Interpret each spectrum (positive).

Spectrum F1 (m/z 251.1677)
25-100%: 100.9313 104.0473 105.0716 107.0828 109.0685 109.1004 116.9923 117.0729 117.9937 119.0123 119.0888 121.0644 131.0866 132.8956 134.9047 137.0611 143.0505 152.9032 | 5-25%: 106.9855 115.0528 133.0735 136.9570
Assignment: Unknown. RT = 19.2 min

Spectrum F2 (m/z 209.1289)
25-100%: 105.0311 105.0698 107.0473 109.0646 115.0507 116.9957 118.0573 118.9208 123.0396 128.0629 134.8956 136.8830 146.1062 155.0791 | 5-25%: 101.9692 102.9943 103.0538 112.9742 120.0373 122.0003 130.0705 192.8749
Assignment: Tentative composition C11H17N2O2+. Much of the strong signal is not assigned to this ion. RT = 19.0 min

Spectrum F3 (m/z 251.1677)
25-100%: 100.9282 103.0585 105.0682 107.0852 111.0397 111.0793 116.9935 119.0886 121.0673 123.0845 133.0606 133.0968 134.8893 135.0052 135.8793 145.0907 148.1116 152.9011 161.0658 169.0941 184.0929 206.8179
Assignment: No confident match or formula. RT = 18.5 min

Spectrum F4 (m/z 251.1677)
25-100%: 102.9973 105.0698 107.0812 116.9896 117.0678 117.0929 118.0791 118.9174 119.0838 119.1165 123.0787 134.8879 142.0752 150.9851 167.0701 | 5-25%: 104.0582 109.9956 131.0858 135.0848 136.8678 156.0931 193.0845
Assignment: No confident match or formula. RT = 20.4 min

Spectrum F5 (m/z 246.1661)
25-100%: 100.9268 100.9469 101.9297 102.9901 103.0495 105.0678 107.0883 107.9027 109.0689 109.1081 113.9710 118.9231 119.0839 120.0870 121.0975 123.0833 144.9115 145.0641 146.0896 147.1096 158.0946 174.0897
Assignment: No confident match or formula. RT = 18.7 min

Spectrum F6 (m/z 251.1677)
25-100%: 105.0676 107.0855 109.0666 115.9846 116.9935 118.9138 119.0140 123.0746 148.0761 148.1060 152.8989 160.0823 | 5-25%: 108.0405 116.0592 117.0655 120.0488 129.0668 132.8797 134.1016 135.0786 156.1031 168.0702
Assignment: Unassigned. RT = 20.1 min

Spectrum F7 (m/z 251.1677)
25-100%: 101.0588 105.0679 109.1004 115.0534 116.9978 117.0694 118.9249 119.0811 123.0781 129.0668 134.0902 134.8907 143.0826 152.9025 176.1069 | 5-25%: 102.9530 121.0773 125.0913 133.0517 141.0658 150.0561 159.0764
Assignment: Not annotated. RT = 18.4 min

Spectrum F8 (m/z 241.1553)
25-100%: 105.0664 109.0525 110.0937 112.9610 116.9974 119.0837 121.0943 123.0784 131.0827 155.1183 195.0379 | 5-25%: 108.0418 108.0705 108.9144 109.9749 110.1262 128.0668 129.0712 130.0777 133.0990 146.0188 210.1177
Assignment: Tentative composition C12H21N2O3+. This scan alone may not settle the call. Much of the strong signal is not assigned to this ion. RT = 19.0 min

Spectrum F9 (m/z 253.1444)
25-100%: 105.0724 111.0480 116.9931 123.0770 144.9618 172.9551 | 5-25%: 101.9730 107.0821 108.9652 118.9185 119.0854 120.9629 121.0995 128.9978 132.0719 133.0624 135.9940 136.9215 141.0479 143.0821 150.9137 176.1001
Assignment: By mass alone: 119.0854 C9H11+. RT = 19.9 min

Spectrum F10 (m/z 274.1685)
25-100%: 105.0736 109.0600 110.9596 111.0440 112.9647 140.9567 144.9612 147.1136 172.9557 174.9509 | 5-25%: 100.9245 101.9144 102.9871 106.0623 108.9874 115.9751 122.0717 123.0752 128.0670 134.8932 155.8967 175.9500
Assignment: Unknown. RT = 19.2 min

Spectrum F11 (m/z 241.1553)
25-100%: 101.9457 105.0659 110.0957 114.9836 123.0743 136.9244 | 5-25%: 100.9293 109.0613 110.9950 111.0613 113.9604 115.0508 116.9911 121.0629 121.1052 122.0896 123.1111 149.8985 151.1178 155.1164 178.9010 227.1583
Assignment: Tentative composition C12H21N2O3+. This scan alone may not settle the call. Much of the strong signal is not assigned to this ion. RT = 19.6 min

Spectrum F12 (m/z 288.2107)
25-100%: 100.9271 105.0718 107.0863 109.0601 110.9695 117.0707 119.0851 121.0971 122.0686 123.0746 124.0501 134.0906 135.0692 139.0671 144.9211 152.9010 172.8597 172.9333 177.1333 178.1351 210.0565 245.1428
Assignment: No annotation. RT = 20.8 min

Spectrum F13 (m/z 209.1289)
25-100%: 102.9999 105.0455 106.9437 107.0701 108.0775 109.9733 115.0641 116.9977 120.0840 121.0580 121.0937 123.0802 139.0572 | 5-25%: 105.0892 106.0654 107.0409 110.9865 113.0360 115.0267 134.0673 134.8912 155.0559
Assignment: By mass alone: 106.0654 C7H8N+. RT = 18.6 min

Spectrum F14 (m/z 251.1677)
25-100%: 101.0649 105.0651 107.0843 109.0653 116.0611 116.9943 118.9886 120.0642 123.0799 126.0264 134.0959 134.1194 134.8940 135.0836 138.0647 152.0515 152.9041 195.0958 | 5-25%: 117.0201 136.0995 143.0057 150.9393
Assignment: Unknown. RT = 20.2 min

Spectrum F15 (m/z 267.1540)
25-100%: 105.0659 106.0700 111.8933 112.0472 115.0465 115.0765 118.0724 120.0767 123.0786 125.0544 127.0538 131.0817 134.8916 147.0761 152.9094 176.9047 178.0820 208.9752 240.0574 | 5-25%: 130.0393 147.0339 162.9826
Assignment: By mass alone: 147.0761 C5H11N2O3+, 131.0817 C5H11N2O2+, 105.0659 C3H9N2O2+. RT = 20.5 min

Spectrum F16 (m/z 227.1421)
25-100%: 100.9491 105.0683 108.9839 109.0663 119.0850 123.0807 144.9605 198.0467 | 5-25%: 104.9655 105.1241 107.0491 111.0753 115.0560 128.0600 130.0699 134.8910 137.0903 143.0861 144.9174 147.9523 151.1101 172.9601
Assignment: By mass alone: 143.0861 C11H11+, 119.0850 C9H11+. RT = 20.2 min

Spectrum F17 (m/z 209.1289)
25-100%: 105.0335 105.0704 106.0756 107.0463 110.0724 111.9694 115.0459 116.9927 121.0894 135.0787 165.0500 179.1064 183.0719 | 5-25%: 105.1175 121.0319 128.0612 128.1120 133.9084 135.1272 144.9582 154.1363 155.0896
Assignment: Tentative composition C11H17N2O2+. Much of the strong signal is not assigned to this ion. RT = 18.4 min

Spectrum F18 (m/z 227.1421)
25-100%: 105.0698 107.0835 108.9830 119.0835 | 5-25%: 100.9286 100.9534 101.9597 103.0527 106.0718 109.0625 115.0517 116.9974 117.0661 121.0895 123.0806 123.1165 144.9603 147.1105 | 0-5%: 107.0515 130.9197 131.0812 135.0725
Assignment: By mass alone: 123.1165 C9H15+, 105.0698 C8H9+. RT = 19.9 min

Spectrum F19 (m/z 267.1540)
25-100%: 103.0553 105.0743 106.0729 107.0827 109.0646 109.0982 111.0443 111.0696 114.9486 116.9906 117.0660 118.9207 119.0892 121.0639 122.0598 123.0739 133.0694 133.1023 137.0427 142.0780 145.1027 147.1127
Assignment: By mass alone: 147.1127 C6H15N2O2+, 117.0660 C4H9N2O2+. RT = 19.3 min

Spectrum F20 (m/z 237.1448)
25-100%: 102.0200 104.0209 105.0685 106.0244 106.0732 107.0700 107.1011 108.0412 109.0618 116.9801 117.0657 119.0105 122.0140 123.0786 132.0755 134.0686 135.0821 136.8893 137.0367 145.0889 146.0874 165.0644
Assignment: By mass alone: 117.0657 C4H9N2O2+, 107.0700 C4H11O3+. RT = 20.0 min

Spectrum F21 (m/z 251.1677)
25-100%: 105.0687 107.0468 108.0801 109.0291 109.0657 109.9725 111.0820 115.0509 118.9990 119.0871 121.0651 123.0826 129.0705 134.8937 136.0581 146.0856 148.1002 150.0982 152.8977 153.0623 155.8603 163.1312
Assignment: No annotation. RT = 20.1 min

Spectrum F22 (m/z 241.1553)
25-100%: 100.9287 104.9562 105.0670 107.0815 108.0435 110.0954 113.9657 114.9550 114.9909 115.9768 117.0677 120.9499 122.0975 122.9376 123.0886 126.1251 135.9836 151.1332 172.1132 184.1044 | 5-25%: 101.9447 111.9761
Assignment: Tentative composition C12H21N2O3+. This scan alone may not settle the call. Much of the strong signal is not assigned to this ion. RT = 20.3 min

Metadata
Listed for the study as a whole: rat, mouse
MS platform: 6530 QTOF/MS
Preparation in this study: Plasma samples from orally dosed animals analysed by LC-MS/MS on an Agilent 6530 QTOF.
Material: plasma
Data set: sildenafil oral dosing in vivo data at rat, mouse
